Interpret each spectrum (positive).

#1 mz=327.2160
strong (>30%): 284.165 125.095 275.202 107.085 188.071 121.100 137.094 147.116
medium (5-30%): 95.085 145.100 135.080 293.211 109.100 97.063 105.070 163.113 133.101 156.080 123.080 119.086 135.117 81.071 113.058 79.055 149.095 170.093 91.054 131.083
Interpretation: The ion is C18H31O5+. Confidence 0.91. Retention 4.2 min.
Assigned peaks: m/z 91.054 C7H7+ | m/z 95.085 C7H11+ | m/z 105.070 C8H9+ | m/z 107.085 C8H11+ | m/z 109.100 C8H13+ | m/z 113.058 C6H9O2+ | m/z 121.100 C9H13+ | m/z 125.095 C8H13O+ | m/z 133.101 C10H13+ | m/z 135.080 C9H11O+ | m/z 135.117 C10H15+ | m/z 145.100 C11H13+ | m/z 147.116 C11H15+ | m/z 149.095 C10H13O+

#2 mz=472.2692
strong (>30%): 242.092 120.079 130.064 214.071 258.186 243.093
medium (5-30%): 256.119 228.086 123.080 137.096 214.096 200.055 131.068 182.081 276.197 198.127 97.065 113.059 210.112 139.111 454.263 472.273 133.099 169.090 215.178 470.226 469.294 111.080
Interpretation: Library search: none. No formula scored well. By mass alone: 139.111 C9H15O+, 137.096 C9H13O+, 97.065 C6H9O+. Retention 4.7 min.

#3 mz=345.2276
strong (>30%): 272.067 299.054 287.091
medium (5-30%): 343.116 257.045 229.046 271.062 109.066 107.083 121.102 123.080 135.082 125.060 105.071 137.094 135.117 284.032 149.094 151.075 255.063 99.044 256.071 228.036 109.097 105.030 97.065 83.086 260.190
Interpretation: Tentative composition C18H33O6+. Another ion of the same compound would help confirm this. Much of the strong signal is not assigned to this ion. Retention 3.9 min.

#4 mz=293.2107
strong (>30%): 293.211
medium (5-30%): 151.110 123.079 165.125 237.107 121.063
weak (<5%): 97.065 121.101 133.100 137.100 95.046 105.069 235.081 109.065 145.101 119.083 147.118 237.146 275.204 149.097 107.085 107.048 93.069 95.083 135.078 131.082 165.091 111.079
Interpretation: The ion is C18H29O3+. Retention 4.8 min.

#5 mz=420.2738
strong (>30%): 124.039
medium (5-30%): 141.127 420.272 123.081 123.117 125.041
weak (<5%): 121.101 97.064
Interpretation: Tentative composition C24H38NO5+. Confidence 0.84. Retention 4.0 min.
Assigned peaks: m/z 97.064 C6H9O+ | m/z 121.101 C9H13+ | m/z 123.117 C9H15+ | m/z 124.039 C6H6NO2+ | m/z 141.127 C9H17O+ | m/z 420.272 C24H38NO5+ (precursor)

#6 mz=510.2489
strong (>30%): 510.250 202.049
medium (5-30%): 148.039 267.120 203.051 237.105 133.102 123.081 265.106 179.066 189.162 195.098 179.104 464.250 121.101 253.106 221.113 121.061 123.041 209.076 251.126 295.192 197.079 119.084 137.057 139.072 106.027 127.074
Interpretation: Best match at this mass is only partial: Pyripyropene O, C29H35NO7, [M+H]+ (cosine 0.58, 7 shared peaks). No formula scored well. By mass alone: 121.101 C9H13+. Retention 4.5 min.

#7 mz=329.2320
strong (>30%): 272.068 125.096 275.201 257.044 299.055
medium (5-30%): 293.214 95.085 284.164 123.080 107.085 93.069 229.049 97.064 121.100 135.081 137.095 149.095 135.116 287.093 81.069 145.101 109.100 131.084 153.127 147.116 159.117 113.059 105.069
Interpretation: Tentative composition C18H33O5+. Retention 4.2 min.

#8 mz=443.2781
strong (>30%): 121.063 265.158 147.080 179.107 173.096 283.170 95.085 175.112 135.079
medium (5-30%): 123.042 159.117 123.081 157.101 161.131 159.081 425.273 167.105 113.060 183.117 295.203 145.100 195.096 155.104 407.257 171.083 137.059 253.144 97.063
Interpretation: Tentative composition C27H39O5+. Retention 3.9 min.

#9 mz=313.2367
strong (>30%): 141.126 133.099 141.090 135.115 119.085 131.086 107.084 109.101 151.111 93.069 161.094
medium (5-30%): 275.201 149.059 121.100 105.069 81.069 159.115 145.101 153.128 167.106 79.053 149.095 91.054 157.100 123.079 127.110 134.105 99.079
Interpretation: Tentative composition C18H33O4+. A better scan would help confirm this. Confidence 0.76. Retention 4.1 min.
Assigned peaks: m/z 79.053 C6H7+ | m/z 81.069 C6H9+ | m/z 91.054 C7H7+ | m/z 93.069 C7H9+ | m/z 99.079 C6H11O+ | m/z 105.069 C8H9+ | m/z 107.084 C8H11+ | m/z 109.101 C8H13+ | m/z 119.085 C9H11+ | m/z 121.100 C9H13+ | m/z 131.086 C10H11+ | m/z 141.090 C8H13O2+ | m/z 141.126 C9H17O+ | m/z 145.101 C11H13+ | m/z 149.059 C9H9O2+ | m/z 149.095 C10H13O+ | m/z 151.111 C10H15O+ | m/z 153.128 C10H17O+ | m/z 157.100 C12H13+ | m/z 167.106 C10H15O2+

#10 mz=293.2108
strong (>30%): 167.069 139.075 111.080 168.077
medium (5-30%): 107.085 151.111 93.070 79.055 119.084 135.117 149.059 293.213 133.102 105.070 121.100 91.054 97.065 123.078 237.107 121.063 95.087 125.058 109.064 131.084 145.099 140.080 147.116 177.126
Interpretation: C18H29O3+; most likely C18H28O3 as [M+H]+. No structure assigned. Confidence 0.79. Retention 4.3 min.
Assigned peaks: m/z 91.054 C7H7+ | m/z 93.070 C7H9+ | m/z 105.070 C8H9+ | m/z 107.085 C8H11+ | m/z 109.064 C7H9O+ | m/z 111.080 C7H11O+ | m/z 119.084 C9H11+ | m/z 121.100 C9H13+ | m/z 131.084 C10H11+ | m/z 135.117 C10H15+ | m/z 139.075 C8H11O2+ | m/z 147.116 C11H15+ | m/z 149.059 C9H9O2+ | m/z 151.111 C10H15O+ | m/z 167.069 C9H11O3+ | m/z 168.077 C9H12O3+• | m/z 177.126 C12H17O+ | m/z 293.213 C18H29O3+ (precursor)

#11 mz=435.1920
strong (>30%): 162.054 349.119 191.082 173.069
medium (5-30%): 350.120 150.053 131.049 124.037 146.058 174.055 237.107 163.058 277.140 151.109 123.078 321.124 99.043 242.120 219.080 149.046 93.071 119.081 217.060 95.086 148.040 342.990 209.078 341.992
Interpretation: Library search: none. No formula scored well. By mass alone: 95.086 C7H11+. Retention 4.3 min.

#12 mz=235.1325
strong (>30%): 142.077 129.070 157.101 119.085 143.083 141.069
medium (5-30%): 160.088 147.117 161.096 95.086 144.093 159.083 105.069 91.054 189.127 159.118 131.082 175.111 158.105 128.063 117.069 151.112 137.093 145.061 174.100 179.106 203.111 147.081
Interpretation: C14H19O3+; most likely C14H18O3 as [M+H]+. No structure assigned. Class: Pyrans. Confidence 0.78. Retention 4.6 min.
Candidates for C14H18O3 [M+H]+, with the chance of each: CC=C(C)C=C(C)c1oc(=O)cc(OC)c1C: 0.23 | Phomenin B, CC=C(C)C=C(C)c1cc(OC)c(C)c(=O)o1: 0.10 | not listed: 0.67
Assigned peaks: m/z 91.054 C7H7+ | m/z 95.086 C7H11+ | m/z 105.069 C8H9+ | m/z 117.069 C9H9+ | m/z 119.085 C9H11+ | m/z 129.070 C10H9+ | m/z 141.069 C11H9+ (C3H10O3 lost) | m/z 142.077 C11H10+• | m/z 144.093 C11H12+• | m/z 147.117 C11H15+ (C3H4O3 lost) | m/z 157.101 C12H13+ (C2H6O3 lost) | m/z 160.088 C11H12O+• | m/z 161.096 C11H13O+ (C3H6O2 lost) | m/z 175.111 C12H15O+ (C2H4O2 lost) | m/z 179.106 C11H15O2+ (C3H4O lost) | m/z 189.127 C13H17O+ (CH2O2 lost)

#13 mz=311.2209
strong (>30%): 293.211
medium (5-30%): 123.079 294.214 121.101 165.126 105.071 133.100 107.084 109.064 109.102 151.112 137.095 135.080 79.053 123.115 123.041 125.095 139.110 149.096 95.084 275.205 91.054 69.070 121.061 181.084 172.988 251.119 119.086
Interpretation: C18H31O4+; most likely C18H30O4 as [M+H]+. No structure assigned. Retention 4.8 min.

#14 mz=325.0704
strong (>30%): 310.046 325.072 281.042
medium (5-30%): 311.051 282.048 123.081 297.076 97.064 309.040
weak (<5%): 283.057 121.102 107.084 109.101
Interpretation: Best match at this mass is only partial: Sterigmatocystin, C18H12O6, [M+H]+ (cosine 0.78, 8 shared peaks). No formula scored well. Retention 4.5 min.

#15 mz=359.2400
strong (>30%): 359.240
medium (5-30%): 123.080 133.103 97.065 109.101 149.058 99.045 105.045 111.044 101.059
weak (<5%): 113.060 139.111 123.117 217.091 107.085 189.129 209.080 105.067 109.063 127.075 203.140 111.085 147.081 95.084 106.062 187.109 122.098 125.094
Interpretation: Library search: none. No formula scored well. By mass alone: 139.111 C9H15O+, 127.075 C7H11O2+, 123.117 C9H15+, 113.060 C6H9O2+, 111.044 C6H7O2+, 109.101 C8H13+, 107.085 C8H11+, 101.059 C5H9O2+, 97.065 C6H9O+. Retention 4.7 min.

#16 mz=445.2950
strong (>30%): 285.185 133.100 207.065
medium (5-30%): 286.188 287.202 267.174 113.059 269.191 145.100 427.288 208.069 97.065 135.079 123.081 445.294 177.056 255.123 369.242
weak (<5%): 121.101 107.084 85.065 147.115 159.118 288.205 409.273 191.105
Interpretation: The ion is C27H41O5+. Retention 4.1 min.

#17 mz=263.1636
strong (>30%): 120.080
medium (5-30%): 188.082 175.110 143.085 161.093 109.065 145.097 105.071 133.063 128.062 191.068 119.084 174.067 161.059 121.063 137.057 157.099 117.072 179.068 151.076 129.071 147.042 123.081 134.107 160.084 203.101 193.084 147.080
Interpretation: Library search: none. No formula scored well. By mass alone: 143.085 C11H11+. Retention 3.9 min.

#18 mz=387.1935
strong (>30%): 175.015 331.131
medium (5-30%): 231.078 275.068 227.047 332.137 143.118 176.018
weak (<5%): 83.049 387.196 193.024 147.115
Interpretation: Tentative composition C19H32O6P+. Confidence 0.66. Retention 4.5 min.
Candidates for C19H31O6P [M+H]+, with the chance of each: CC(C)(C)c1ccc(OP2(=O)OCC(CO)(CO)CO2)c(C(C)(C)C)c1 (in silico): 0.18 | not listed: 0.82
Assigned peaks: m/z 83.049 C5H7O+ | m/z 175.015 C6H8O4P+ | m/z 193.024 C6H10O5P+ | m/z 227.047 C10H12O4P+ | m/z 231.078 C10H16O4P+ | m/z 275.068 C11H16O6P+

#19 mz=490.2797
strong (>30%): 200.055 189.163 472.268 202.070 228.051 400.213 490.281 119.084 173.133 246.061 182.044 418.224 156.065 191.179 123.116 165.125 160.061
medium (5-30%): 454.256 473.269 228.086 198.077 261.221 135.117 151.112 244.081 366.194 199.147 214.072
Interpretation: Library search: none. No formula scored well. Mass differences fit H2O to 472.268, 2 H2O to 454.256. By mass alone: 173.133 C13H17+, 156.065 C7H10NO3+, 135.117 C10H15+, 123.116 C9H15+, 119.084 C9H11+. Retention 4.3 min.

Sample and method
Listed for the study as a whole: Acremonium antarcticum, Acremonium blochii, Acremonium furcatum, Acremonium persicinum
Acquired on: impact HD
Preparation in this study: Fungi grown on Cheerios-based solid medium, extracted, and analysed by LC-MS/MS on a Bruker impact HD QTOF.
Material: fungal culture extract
Medium: Cheerios-based medium
Dataset: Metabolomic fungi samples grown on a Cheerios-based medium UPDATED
